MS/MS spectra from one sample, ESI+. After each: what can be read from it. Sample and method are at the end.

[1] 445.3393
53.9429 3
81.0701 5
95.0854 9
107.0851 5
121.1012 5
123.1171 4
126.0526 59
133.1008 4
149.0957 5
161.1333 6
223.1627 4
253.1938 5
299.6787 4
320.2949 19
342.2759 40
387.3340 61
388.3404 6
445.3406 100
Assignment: Fragments with one fitting formula: 133.1008 C10H13+, 123.1171 C9H15+, 121.1012 C9H13+, 107.0851 C8H11+, 95.0854 C7H11+, 81.0701 C6H9+. tR 362 s.

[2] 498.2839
57.0702 19 C4H9+
60.0448 7 C2H6NO+
71.0857 11 C5H11+
81.0699 19 C6H9+
88.0394 55 C3H6NO2+
95.0856 24 C7H11+
98.9842 19 H4O4P+
106.0499 27 C3H8NO3+
109.1011 11 C8H13+
119.0858 8 C9H11+
126.0222 14
149.0961 29 C10H13O+
155.0099 38 C3H8O5P+
313.2733 100 C19H37O3+
314.2765 8
337.2515 7 C17H38O4P+
411.3271 11
462.2683 19
Assignment: A weak lead: LPS 16:0, C22H44NO9P, [M+H]+. Confidence 0.51. tR 367 s.

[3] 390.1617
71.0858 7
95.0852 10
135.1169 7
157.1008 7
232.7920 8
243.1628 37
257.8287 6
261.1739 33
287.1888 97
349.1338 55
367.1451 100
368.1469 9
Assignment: Fragments with one fitting formula: 157.1008 C12H13+, 135.1169 C10H15+, 95.0852 C7H11+, 71.0858 C5H11+. tR 369 s.

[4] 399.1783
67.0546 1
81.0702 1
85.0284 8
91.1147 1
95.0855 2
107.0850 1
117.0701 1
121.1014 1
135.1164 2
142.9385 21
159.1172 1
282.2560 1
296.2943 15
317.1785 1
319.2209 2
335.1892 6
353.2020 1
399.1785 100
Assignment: Fragments with one fitting formula: 135.1164 C10H15+, 121.1014 C9H13+, 107.0850 C8H11+, 95.0855 C7H11+, 85.0284 C4H5O2+, 81.0702 C6H9+. tR 380 s.

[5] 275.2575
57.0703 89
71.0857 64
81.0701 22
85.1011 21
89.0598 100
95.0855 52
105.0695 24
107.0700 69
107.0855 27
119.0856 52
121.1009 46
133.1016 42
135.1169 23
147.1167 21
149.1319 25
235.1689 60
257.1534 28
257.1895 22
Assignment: Fragments with one fitting formula: 107.0700 C4H11O3+, 89.0598 C4H9O2+, 85.1011 C6H13+, 71.0857 C5H11+, 57.0703 C4H9+. tR 380 s.

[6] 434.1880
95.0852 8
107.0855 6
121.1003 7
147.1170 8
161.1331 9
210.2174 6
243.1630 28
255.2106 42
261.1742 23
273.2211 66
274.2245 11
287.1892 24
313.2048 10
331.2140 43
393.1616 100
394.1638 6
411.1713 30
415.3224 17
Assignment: Fragments with one fitting formula: 161.1331 C12H17+, 147.1170 C11H15+, 107.0855 C8H11+, 95.0852 C7H11+. tR 380 s.

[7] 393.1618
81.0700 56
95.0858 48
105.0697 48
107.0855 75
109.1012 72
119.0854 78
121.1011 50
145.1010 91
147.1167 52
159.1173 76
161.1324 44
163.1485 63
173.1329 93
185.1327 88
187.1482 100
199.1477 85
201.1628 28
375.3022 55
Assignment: Ranked ion formulas (unconfirmed): C25H26ClO2+ 0.19. Fragments with one fitting formula: 173.1329 C13H17+, 163.1485 C12H19+, 161.1324 C12H17+, 159.1173 C12H15+, 147.1167 C11H15+, 145.1010 C11H13+, 121.1011 C9H13+, 119.0854 C9H11+, 109.1012 C8H13+, 107.0855 C8H11+, 105.0697 C8H9+, 95.0858 C7H11+, 81.0700 C6H9+. tR 381 s.

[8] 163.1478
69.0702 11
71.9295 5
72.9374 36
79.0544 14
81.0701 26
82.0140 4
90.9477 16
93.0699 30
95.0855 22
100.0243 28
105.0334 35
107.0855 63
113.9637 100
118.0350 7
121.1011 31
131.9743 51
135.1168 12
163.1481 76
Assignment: Ion formula C12H19+; adduct and structure open. A better scan would help confirm this. tR 383 s.

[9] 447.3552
81.0697 2
83.0856 2
99.0438 2
126.0524 64 C4H9NNaO2+
135.1166 3 C10H15+
147.1167 7 C11H15+
159.1168 3 C12H15+
161.1320 14 C12H17+
255.2105 18
273.2207 37
287.2012 4
322.3103 23 C21H40NO+
344.2509 3
344.2925 60 C21H39NNaO+
345.2951 7
389.3501 67 C23H46N2NaO+ (loss of C2H2O2)
390.3568 4
447.3554 100 C25H48N2NaO3+ (precursor)
Assignment: Tentatively CCCCCCCCC=CCCCCCCCC(=O)NCCC[N+](C)(C)CC(=O)[O-] or a related isomer (C25H48N2O3, [M+Na]+). Confidence 0.50. tR 384 s.
Candidates for C25H48N2O3 [M+Na]+, with the chance of each: CCCCCCCCC=CCCCCCCCC(=O)NCCC[N+](C)(C)CC(=O)[O-] (0.50); something else (0.50)

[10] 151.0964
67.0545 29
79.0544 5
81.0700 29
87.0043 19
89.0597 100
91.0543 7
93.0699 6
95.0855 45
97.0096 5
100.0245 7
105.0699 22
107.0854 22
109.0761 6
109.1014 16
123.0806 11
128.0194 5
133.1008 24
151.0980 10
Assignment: Likely Triethylene glycol, OCCOCCOCCO (C6H14O4, [M+H]+). tR 387 s.

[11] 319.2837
57.0703 29 C4H9+
71.0858 30 C5H11+
73.0650 3
85.1013 17 C6H13+
89.0597 100
90.0630 3
97.1012 2
107.0701 5 C4H11O3+
133.0858 16
151.0965 22 C6H15O4+
Assignment: Likely formula C18H38O4 ([M+H]+, ion C18H39O4+). Likely class: Organooxygen compounds. Confidence 0.99. tR 387 s.
Candidates for C18H38O4 [M+H]+, with the chance of each: Triethylene Glycol Monododecyl Ether, CCCCCCCCCCCCOCCOCCOCCO (0.30); something else (0.70)

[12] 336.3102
57.0702 24 C4H9+
67.0543 4 C5H7+
71.0857 22 C5H11+
81.0700 8 C6H9+
85.1011 11 C6H13+
89.0597 100
95.0856 11 C7H11+
98.9771 4
133.0861 22
151.0967 43 C6H15O4+
175.0276 6
209.1327 7
239.8715 6
319.1941 47
Assignment: [M+NH4]+ of C18H38O4; probably Triethylene Glycol Monododecyl Ether, CCCCCCCCCCCCOCCOCCOCCO or a near isomer. Likely class: Organooxygen compounds. Confidence 0.75. tR 387 s.
Candidates for C18H38O4 [M+NH4]+, with the chance of each: Triethylene Glycol Monododecyl Ether, CCCCCCCCCCCCOCCOCCOCCO (0.75); 2-[2-[2-(10-methylundecoxy)ethoxy]ethoxy]ethanol, CC(C)CCCCCCCCCOCCOCCOCCO (0.03); something else (0.22)

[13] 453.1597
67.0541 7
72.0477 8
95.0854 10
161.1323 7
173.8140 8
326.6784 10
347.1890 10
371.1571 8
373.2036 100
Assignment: Ranked ion formulas (unconfirmed): C19H33O8S2+ 0.39. Losses from the precursor: SO3 to 373.2036. Fragments with one fitting formula: 161.1323 C12H17+, 95.0854 C7H11+, 67.0541 C5H7+. tR 388 s.

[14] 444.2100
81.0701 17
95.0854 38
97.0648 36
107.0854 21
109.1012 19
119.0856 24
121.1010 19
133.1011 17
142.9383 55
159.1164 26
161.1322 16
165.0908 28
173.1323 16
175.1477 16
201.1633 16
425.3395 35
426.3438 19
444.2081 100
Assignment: Fragments with one fitting formula: 173.1323 C13H17+, 161.1322 C12H17+, 159.1164 C12H15+, 133.1011 C10H13+, 121.1010 C9H13+, 119.0856 C9H11+, 109.1012 C8H13+, 107.0854 C8H11+, 97.0648 C6H9O+, 95.0854 C7H11+, 81.0701 C6H9+. tR 389 s.

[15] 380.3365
57.0703 27 C4H9+
69.0702 2
71.0858 22 C5H11+
85.1013 17 C6H13+
89.0597 100
90.0630 2
96.0445 4
99.1165 2
107.0704 5 C4H11O3+
133.0859 33
142.9384 5
151.0971 3
169.0258 5
177.1120 7
195.1228 24 C8H19O5+
339.1581 8
363.3104 25 C20H43O5+ (loss of NH3)
Assignment: [M+NH4]+ of C20H42O5; probably 3,6,9,12-Tetraoxatetracosan-1-ol, CCCCCCCCCCCCOCCOCCOCCOCCO or a near isomer. Likely class: Organooxygen compounds. Confidence 0.79. tR 391 s.
Candidates for C20H42O5 [M+NH4]+, with the chance of each: 3,6,9,12-Tetraoxatetracosan-1-ol, CCCCCCCCCCCCOCCOCCOCCOCCO (0.79); 2-[2-[2-[2-(5-methylundecoxy)ethoxy]ethoxy]ethoxy]ethanol, CCCCCCC(C)CCCCOCCOCCOCCOCCO (0.05); something else (0.16)

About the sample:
Organism or sample type: Mus musculus
Instrument: Q Exactive
Sample: treatment: MV; sleep: ad libitum; strain: C57BL/6N; time: post stress; method: C18 reverse phase, positive mode, Q Exactive; extract: methanol-water (1:1); latitude and longitude as deposited: 42.06 N, 87.67 W; material: stool
Data set: ONR Primary - Stool
Repository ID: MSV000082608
